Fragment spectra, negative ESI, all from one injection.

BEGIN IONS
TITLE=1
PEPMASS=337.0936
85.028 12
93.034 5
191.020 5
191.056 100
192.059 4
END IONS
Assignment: Fragments: 191.056 C7H11O6-, 191.020 C6H7O7-. [M-H]- of C16H18O8; best candidate, uncertain: O=C(C=Cc1ccc(O)cc1)OC1CC(O)(C(=O)O)CC(O)C1O. Likely class: Organooxygen compounds. CE 27.5.
Chance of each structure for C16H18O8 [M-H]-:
O=C(C=Cc1ccc(O)cc1)OC1CC(O)(C(=O)O)CC(O)C1O (60%)
O=C(C=Cc1ccc(O)cc1)OC1(C(=O)O)CC(O)C(O)C(O)C1 (8%)
4-P-Coumaroylquinic acid, O=C(C=Cc1ccc(O)cc1)OC1C(O)CC(O)(C(=O)O)CC1O (3%)
not listed (29%)

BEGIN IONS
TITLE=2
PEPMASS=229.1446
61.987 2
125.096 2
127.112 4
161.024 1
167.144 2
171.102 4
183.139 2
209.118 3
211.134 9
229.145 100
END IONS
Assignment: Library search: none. Formula: undetermined. Precursor loses H2O to 211.134, CH2O2 to 183.139. Small ions: 167.144 C11H19O-. CE 27.5.

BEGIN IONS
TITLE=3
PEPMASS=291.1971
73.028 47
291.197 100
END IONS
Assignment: Ion formula probably C18H27O3-. CE 27.5.

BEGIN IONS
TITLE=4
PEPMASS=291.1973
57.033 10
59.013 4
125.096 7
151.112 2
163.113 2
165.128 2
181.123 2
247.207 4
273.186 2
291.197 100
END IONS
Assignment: Ion formula C18H27O3-; adduct and structure open. CE 27.5.

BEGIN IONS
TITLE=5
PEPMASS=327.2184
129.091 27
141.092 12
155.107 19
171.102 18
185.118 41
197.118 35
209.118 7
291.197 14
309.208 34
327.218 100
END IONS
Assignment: Assigned ions: 197.118 C11H17O3-, 185.118 C10H17O3-. Tentatively the lipid FA 18:2;O3 (C18H32O5, [M-H]-). CE 27.5.

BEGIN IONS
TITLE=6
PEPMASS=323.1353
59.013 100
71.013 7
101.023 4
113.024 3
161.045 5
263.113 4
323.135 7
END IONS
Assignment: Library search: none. Candidate ion formulas, none certain: C14H19N4O5- 0.52. If right, neutral C14H20N4O5, [M-H]-. CE 27.5.

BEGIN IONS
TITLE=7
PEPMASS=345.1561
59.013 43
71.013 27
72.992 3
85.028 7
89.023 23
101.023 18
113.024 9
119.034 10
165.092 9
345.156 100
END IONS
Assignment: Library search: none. Candidate ion formulas, none certain: C17H21N4O4- 0.19. CE 27.5.

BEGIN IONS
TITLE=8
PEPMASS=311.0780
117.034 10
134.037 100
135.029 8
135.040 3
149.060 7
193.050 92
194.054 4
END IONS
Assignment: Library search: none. Candidate ion formulas, none certain: C15H11N4O4- 0.77. If right, neutral C15H12N4O4, [M-H]-. CE 27.5.

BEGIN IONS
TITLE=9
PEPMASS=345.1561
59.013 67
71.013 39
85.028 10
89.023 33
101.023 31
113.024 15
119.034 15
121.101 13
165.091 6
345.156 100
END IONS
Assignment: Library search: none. Candidate ion formulas, none certain: C17H21N4O4- 0.44. CE 27.5.

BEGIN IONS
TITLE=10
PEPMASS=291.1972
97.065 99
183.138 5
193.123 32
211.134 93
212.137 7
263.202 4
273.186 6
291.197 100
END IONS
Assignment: Peaks explained: 211.134 C12H19O3-, 193.123 C12H17O2-. Ion formula C18H27O3-; adduct and structure open. CE 27.5.

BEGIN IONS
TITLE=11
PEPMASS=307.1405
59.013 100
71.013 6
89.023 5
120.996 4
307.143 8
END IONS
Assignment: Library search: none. Candidate ion formulas, none certain: C14H19N4O4- 0.18. CE 27.5.

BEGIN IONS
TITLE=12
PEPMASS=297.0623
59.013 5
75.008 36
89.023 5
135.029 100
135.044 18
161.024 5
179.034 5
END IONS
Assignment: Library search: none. Candidate ion formulas, none certain: C14H9N4O4- 0.24. CE 27.5.

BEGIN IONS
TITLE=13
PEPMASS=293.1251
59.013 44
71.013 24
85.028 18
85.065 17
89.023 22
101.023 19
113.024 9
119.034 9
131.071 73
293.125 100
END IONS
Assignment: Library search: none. Candidate ion formulas, none certain: C13H17N4O4- 0.65. If right, neutral C13H18N4O4, [M-H]-. Assuming C13H17N4O4-: fragments: 131.071 C6H11O3-, 119.034 C4H7O4-. CE 27.5.

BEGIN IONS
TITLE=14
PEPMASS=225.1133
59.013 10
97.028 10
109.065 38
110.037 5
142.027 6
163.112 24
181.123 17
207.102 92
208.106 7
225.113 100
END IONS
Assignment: Ion formula probably C12H17O4-. This spectrum alone may not be enough to confirm it. CE 27.5.

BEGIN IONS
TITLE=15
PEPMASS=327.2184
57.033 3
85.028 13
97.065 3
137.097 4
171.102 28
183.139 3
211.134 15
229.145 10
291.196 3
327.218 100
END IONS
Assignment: Main product ions: 229.145 C12H21O4-, 211.134 C12H19O3-, 183.139 C11H19O2-, 171.102 C9H15O3-, 137.097 C9H13O-, 97.065 C6H9O-. Probably FA 18:2;O3, C18H32O5, as [M-H]-. CE 27.5.

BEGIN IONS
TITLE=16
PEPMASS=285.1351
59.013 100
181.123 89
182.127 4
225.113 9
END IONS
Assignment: Main product ions: 225.113 C12H17O4-, 181.123 C11H17O2-. Ion C14H21O6-, likely [M-H]- of C14H22O6; structure open. CE 27.5.

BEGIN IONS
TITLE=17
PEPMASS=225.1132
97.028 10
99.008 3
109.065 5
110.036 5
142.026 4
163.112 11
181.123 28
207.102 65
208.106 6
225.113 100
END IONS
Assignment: Ion formula probably C12H17O4-. This spectrum alone may not be enough to confirm it. CE 27.5.

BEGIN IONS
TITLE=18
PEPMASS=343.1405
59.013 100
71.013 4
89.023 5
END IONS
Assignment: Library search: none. Candidate ion formulas, none certain: C17H19N4O4- 0.40. CE 27.5.

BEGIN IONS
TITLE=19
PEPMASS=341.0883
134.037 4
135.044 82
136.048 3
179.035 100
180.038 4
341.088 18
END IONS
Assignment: [M-H]- of C15H18O9; probably Caffeic acid 3-glucoside, O=C(O)C=Cc1ccc(O)c(OC2OC(CO)C(O)C(O)C2O)c1 or a near isomer. Likely class: Organooxygen compounds. CE 27.5.
Chance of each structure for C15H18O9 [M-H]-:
Glucocaffeic acid, O=C(O)C=Cc1ccc(OC2OC(CO)C(O)C(O)C2O)c(O)c1 (10%)
Caffeic acid hexoside, O=C(C=Cc1ccc(O)c(O)c1)OC1OC(CO)C(O)C(O)C1O (10%)
Caffeic acid 3-glucoside, O=C(O)C=Cc1ccc(O)c(OC2OC(CO)C(O)C(O)C2O)c1 (6%)
not listed (74%)

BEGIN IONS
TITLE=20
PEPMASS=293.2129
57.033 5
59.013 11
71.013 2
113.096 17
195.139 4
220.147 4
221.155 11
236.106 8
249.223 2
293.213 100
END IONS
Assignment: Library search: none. Formula: undetermined. Precursor loses CO2 to 249.223. CE 27.5.

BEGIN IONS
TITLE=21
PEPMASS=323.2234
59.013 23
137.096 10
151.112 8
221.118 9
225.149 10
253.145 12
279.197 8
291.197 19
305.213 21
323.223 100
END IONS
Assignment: Assigned ions: 305.213 C19H29O3-, 291.197 C18H27O3-. Ion formula probably C19H31O4-. CE 27.5.

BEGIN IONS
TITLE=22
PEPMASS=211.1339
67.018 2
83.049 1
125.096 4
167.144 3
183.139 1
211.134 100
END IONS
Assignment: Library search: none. Formula: undetermined. Precursor loses CO to 183.139, CO2 to 167.144. CE 27.5.

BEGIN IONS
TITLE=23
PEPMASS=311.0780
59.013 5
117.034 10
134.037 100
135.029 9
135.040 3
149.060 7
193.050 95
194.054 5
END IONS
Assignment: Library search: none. Candidate ion formulas, none certain: C15H11N4O4- 0.51. If right, neutral C15H12N4O4, [M-H]-. CE 27.5.

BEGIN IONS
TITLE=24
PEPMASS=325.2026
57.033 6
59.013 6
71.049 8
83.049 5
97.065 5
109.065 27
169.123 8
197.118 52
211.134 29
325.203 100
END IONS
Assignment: Assigned ions: 211.134 C12H19O3-, 197.118 C11H17O3-. Tentatively the lipid FA 18:3;O3 (C18H30O5, [M-H]-). CE 27.5.

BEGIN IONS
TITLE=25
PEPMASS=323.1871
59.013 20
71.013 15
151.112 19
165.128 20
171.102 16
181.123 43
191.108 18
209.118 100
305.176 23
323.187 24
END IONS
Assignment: Fragments: 305.176 C18H25O4-, 209.118 C12H17O3-, 181.123 C11H17O2-. Ion formula probably C18H27O5-. CE 27.5.

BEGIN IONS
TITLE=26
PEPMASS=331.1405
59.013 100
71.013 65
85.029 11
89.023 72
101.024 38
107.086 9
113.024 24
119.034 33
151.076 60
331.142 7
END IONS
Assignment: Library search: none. Candidate ion formulas, none certain: C16H19N4O4- 0.31. CE 27.5.

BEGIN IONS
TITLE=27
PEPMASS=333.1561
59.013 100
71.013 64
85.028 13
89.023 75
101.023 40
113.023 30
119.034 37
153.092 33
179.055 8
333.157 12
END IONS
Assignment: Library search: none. Candidate ion formulas, none certain: C16H21N4O4- 0.18. CE 27.5.

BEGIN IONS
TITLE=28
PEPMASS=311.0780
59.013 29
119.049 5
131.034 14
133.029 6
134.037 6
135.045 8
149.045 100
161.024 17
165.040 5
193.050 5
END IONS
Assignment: Fragment formulas: 165.040 C5H9O6-, 161.024 C9H5O3-, 149.045 C5H9O5-, 135.045 C8H7O2-, 133.029 C8H5O2-, 131.034 C5H7O4-. [M-H]- of C14H16O8; a weak lead is CC(O)(C(=O)O)C(O)COC(=O)C=Cc1ccc(O)c(O)c1 or something close to it. Likely class: Cinnamic acids and derivatives. CE 27.5.

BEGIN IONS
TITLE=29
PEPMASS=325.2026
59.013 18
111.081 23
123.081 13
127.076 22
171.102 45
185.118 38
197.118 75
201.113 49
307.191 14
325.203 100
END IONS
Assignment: Main product ions: 201.113 C10H17O4-, 197.118 C11H17O3-, 171.102 C9H15O3-. Tentatively the lipid FA 18:3;O3 (C18H30O5, [M-H]-). CE 27.5.

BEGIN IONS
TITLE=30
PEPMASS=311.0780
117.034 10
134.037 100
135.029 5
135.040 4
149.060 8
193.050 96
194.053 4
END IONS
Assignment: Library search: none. Candidate ion formulas, none certain: C15H11N4O4- 0.55. If right, neutral C15H12N4O4, [M-H]-. CE 27.5.

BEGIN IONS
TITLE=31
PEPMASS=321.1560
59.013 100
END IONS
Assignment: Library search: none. Candidate ion formulas, none certain: C15H21N4O4- 0.09. CE 27.5.

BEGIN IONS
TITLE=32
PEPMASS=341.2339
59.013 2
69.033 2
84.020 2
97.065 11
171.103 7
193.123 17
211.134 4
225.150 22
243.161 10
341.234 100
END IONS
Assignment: Tentatively the lipid FA 18:2;O3 methyl ester (C19H34O5, [M-H]-). CE 27.5.

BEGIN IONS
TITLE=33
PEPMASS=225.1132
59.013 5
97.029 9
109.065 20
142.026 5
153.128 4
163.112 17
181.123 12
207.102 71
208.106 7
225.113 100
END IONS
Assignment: Ion formula probably C12H17O4-. This spectrum alone may not be enough to confirm it. CE 27.5.

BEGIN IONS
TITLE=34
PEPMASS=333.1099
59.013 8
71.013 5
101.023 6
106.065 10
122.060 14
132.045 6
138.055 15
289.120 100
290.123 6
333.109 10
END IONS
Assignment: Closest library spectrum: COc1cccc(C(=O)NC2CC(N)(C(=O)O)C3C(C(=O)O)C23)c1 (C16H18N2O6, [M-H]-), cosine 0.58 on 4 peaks; too weak to name it. Formula: undetermined. Precursor loses CO2 to 289.120. CE 27.5.
